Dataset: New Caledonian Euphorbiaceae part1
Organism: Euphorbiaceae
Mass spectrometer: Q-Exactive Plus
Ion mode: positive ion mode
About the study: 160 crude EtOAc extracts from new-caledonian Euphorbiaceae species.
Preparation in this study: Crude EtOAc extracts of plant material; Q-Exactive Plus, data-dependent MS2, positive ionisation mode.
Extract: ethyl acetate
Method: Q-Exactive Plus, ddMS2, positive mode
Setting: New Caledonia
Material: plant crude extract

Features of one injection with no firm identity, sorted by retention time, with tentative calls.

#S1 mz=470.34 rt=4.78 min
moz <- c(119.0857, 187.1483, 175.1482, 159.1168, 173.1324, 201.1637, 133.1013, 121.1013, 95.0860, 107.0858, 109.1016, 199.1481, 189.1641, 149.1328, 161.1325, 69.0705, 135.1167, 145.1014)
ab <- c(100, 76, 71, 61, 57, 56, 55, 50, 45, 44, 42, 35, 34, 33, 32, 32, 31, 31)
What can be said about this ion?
By mass alone: 173.1324 C13H17+, 161.1325 C12H17+, 149.1328 C11H17+, 119.0857 C9H11+, 109.1016 C8H13+, 107.0858 C8H11+, 95.0860 C7H11+, 69.0705 C5H9+.

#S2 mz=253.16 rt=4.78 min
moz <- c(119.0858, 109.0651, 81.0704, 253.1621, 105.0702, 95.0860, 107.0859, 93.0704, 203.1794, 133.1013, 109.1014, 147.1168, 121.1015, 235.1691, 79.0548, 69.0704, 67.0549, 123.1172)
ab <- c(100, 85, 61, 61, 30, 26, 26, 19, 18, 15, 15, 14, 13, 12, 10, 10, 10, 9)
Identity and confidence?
By mass alone: 119.0858 C9H11+, 109.1014 C8H13+, 109.0651 C7H9O+, 107.0859 C8H11+, 105.0702 C8H9+, 95.0860 C7H11+, 93.0704 C7H9+, 81.0704 C6H9+, 79.0548 C6H7+, 69.0704 C5H9+, 67.0549 C5H7+.

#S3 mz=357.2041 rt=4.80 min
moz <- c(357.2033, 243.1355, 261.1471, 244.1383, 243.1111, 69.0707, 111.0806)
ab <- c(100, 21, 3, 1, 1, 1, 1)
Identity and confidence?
By mass alone: 69.0707 C5H9+.

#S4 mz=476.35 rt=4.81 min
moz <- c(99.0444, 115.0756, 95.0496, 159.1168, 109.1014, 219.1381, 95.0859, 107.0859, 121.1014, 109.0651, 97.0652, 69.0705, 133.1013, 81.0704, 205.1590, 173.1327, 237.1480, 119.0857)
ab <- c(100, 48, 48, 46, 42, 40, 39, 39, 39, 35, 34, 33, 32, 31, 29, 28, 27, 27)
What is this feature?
By mass alone: 173.1327 C13H17+, 119.0857 C9H11+, 109.1014 C8H13+, 107.0859 C8H11+, 99.0444 C5H7O2+, 97.0652 C6H9O+, 95.0859 C7H11+, 95.0496 C6H7O+, 81.0704 C6H9+, 69.0705 C5H9+.

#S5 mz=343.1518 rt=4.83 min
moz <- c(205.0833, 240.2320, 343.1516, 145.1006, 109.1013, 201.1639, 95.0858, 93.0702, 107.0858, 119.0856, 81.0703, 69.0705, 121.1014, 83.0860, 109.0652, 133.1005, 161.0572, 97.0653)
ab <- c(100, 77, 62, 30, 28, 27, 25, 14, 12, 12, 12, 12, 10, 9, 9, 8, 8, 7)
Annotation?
By mass alone: 119.0856 C9H11+, 109.1013 C8H13+, 109.0652 C7H9O+, 107.0858 C8H11+, 97.0653 C6H9O+, 95.0858 C7H11+, 93.0702 C7H9+, 83.0860 C6H11+, 81.0703 C6H9+, 69.0705 C5H9+.

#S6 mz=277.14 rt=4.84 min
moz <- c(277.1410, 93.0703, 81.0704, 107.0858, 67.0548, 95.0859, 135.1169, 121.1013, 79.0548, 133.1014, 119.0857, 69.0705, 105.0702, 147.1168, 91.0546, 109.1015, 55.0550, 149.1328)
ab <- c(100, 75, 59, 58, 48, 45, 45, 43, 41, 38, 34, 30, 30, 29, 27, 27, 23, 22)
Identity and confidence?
By mass alone: 149.1328 C11H17+, 119.0857 C9H11+, 109.1015 C8H13+, 107.0858 C8H11+, 105.0702 C8H9+, 95.0859 C7H11+, 93.0703 C7H9+, 91.0546 C7H7+, 81.0704 C6H9+, 79.0548 C6H7+, 69.0705 C5H9+, 67.0548 C5H7+, 55.0550 C4H7+. Commonly read as 91.0546 (benzyl or tropylium), though other structures fit.

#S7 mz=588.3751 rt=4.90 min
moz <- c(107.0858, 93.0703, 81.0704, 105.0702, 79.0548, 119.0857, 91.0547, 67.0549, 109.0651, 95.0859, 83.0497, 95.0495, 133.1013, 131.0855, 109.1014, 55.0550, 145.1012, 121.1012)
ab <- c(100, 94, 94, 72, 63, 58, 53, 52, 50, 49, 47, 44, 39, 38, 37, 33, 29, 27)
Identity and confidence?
By mass alone: 131.0855 C10H11+, 119.0857 C9H11+, 109.1014 C8H13+, 107.0858 C8H11+, 105.0702 C8H9+, 95.0859 C7H11+, 95.0495 C6H7O+, 93.0703 C7H9+, 91.0547 C7H7+, 83.0497 C5H7O+, 81.0704 C6H9+, 79.0548 C6H7+, 67.0549 C5H7+, 55.0550 C4H7+. Commonly read as 91.0547 (benzyl or tropylium), though other structures fit.

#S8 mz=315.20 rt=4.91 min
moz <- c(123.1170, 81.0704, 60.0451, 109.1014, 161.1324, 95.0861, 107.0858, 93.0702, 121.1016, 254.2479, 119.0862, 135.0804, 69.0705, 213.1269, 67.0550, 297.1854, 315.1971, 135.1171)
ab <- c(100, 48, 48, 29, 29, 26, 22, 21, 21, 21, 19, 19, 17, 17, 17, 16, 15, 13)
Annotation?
By mass alone: 109.1014 C8H13+, 107.0858 C8H11+, 95.0861 C7H11+, 93.0702 C7H9+, 81.0704 C6H9+, 69.0705 C5H9+, 67.0550 C5H7+, 60.0451 C2H6NO+.

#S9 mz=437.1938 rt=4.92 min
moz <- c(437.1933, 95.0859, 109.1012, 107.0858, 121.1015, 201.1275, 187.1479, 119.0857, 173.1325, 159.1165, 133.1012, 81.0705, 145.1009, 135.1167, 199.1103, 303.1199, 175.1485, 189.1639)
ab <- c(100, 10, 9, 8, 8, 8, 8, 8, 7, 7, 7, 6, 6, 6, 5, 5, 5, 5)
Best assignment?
By mass alone: 173.1325 C13H17+, 119.0857 C9H11+, 109.1012 C8H13+, 107.0858 C8H11+, 95.0859 C7H11+, 81.0705 C6H9+.

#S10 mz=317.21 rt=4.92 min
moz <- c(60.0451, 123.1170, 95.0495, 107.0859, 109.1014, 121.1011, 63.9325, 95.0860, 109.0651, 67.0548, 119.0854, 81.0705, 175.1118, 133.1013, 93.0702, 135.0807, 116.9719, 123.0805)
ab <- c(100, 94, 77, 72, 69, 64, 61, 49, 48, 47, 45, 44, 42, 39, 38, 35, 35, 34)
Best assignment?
By mass alone: 119.0854 C9H11+, 109.1014 C8H13+, 109.0651 C7H9O+, 107.0859 C8H11+, 95.0860 C7H11+, 95.0495 C6H7O+, 93.0702 C7H9+, 81.0705 C6H9+, 67.0548 C5H7+, 60.0451 C2H6NO+.

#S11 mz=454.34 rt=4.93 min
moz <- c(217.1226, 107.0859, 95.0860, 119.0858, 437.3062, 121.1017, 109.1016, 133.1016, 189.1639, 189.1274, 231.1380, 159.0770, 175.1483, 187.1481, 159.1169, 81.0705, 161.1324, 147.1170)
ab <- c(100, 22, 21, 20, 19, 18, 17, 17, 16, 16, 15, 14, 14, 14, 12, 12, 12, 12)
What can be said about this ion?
Ion formula probably C30H45O3+. The selected precursor is its M+1 isotope peak. (p = 0.69)

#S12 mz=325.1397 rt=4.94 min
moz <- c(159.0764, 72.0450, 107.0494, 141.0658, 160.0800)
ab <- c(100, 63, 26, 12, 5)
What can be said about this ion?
By mass alone: 159.0764 C6H11N2O3+, 141.0658 C6H9N2O2+, 72.0450 C3H6NO+.

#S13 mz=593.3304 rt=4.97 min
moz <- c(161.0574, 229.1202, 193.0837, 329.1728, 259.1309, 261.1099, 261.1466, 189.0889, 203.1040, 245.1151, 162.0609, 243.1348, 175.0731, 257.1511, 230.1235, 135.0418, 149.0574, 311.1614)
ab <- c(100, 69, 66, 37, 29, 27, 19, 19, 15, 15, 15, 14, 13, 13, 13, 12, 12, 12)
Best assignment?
Not annotated.

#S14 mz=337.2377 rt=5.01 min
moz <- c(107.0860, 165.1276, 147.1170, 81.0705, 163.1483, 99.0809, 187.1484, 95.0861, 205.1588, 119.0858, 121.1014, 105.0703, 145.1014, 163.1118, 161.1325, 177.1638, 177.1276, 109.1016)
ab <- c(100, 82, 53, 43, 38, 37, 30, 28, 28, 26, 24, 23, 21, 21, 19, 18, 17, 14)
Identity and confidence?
By mass alone: 163.1483 C12H19+, 161.1325 C12H17+, 119.0858 C9H11+, 109.1016 C8H13+, 107.0860 C8H11+, 105.0703 C8H9+, 99.0809 C6H11O+, 95.0861 C7H11+, 81.0705 C6H9+.

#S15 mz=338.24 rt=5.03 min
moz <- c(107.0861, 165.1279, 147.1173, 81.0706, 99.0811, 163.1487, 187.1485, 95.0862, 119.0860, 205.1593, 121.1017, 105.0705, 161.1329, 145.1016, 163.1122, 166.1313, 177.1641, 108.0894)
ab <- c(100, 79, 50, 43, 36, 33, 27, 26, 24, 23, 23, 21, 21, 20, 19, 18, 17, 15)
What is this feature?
Ion formula probably C20H33O4+. The selected precursor is its M+1 isotope peak. (p = 0.70)

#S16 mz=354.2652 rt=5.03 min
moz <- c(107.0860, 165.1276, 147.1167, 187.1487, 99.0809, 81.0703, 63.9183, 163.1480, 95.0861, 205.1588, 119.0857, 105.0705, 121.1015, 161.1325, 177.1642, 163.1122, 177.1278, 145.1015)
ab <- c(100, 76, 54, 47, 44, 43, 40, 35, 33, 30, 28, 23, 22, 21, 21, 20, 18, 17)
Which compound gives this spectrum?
By mass alone: 163.1480 C12H19+, 161.1325 C12H17+, 119.0857 C9H11+, 107.0860 C8H11+, 105.0705 C8H9+, 99.0809 C6H11O+, 95.0861 C7H11+, 81.0703 C6H9+.

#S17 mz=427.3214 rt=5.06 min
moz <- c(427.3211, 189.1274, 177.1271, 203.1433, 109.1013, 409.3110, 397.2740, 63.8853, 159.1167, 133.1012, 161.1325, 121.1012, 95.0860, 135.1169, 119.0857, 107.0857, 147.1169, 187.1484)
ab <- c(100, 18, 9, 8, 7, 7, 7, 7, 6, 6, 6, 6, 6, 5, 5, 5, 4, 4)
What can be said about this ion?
By mass alone: 161.1325 C12H17+, 119.0857 C9H11+, 109.1013 C8H13+, 107.0857 C8H11+, 95.0860 C7H11+.

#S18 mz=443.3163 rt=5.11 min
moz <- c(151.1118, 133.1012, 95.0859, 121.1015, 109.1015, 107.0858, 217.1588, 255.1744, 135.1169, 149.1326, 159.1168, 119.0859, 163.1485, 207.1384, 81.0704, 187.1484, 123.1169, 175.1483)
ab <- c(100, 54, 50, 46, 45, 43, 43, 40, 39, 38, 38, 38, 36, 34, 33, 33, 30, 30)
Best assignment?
By mass alone: 163.1485 C12H19+, 149.1326 C11H17+, 119.0859 C9H11+, 109.1015 C8H13+, 107.0858 C8H11+, 95.0859 C7H11+, 81.0704 C6H9+.

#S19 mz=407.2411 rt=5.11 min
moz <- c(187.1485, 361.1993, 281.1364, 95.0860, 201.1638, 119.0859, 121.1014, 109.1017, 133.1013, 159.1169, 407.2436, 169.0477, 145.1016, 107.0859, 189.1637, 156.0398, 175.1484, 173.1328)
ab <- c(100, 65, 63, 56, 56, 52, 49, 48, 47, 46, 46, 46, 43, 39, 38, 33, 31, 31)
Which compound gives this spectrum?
By mass alone: 173.1328 C13H17+, 119.0859 C9H11+, 109.1017 C8H13+, 107.0859 C8H11+, 95.0860 C7H11+.

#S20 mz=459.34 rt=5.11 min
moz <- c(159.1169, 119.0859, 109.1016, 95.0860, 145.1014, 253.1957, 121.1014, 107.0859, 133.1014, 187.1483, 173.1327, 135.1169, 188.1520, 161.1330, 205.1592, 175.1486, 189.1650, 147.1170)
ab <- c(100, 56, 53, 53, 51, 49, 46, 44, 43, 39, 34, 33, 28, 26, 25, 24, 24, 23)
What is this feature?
By mass alone: 173.1327 C13H17+, 161.1330 C12H17+, 119.0859 C9H11+, 109.1016 C8H13+, 107.0859 C8H11+, 95.0860 C7H11+.

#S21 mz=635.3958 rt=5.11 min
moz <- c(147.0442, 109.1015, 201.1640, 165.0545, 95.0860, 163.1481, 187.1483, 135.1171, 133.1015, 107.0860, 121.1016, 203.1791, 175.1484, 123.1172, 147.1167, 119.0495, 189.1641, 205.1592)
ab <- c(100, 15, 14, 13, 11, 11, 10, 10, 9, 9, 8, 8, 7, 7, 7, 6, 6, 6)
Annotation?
By mass alone: 163.1481 C12H19+, 109.1015 C8H13+, 107.0860 C8H11+, 95.0860 C7H11+.

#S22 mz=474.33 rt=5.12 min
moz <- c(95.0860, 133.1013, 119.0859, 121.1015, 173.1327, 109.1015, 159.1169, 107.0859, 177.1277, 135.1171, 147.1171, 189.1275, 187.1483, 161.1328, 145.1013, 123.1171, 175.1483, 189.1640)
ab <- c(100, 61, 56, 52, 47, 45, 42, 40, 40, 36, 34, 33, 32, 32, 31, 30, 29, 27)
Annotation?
Ion formula probably C29H45O5+. The selected precursor is its M+1 isotope peak. (p = 0.81)

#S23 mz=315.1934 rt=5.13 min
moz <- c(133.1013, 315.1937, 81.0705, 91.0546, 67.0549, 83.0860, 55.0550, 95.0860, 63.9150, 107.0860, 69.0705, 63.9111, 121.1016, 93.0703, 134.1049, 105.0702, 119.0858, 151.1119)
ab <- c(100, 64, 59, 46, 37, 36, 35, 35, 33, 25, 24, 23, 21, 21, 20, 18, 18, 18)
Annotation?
By mass alone: 119.0858 C9H11+, 107.0860 C8H11+, 105.0702 C8H9+, 95.0860 C7H11+, 93.0703 C7H9+, 91.0546 C7H7+, 83.0860 C6H11+, 81.0705 C6H9+, 69.0705 C5H9+, 67.0549 C5H7+, 55.0550 C4H7+. Commonly read as 91.0546 (benzyl or tropylium), though other structures fit.

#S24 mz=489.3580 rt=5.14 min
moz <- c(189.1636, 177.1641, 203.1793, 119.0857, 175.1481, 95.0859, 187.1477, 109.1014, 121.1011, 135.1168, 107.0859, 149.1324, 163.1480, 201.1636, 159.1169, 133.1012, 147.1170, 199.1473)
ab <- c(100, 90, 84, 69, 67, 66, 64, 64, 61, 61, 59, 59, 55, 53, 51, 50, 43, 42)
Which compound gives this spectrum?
By mass alone: 163.1480 C12H19+, 149.1324 C11H17+, 119.0857 C9H11+, 109.1014 C8H13+, 107.0859 C8H11+, 95.0859 C7H11+.

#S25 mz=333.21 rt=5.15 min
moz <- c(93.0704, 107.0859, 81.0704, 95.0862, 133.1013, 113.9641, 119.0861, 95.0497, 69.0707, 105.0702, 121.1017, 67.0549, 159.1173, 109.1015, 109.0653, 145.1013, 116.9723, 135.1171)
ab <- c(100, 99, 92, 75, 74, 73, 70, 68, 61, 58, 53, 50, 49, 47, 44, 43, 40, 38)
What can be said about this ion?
By mass alone: 119.0861 C9H11+, 109.1015 C8H13+, 109.0653 C7H9O+, 107.0859 C8H11+, 105.0702 C8H9+, 95.0862 C7H11+, 95.0497 C6H7O+, 93.0704 C7H9+, 81.0704 C6H9+, 69.0707 C5H9+, 67.0549 C5H7+.
